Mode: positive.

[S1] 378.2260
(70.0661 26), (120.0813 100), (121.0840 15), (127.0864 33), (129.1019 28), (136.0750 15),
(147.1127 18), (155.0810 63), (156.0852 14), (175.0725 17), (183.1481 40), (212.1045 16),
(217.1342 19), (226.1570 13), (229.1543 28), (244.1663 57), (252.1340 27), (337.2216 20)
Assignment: By mass alone: 147.1127 C6H15N2O2+, 129.1019 C6H13N2O+, 127.0864 C6H11N2O+. RT = 2.8 min

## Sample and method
Source: Pseudomonas aeruginosa
Acquired on: impact
This injection: strain: PAO1; time: 72 h; medium: LB; setting: static 24-well plate, 37 C
Study: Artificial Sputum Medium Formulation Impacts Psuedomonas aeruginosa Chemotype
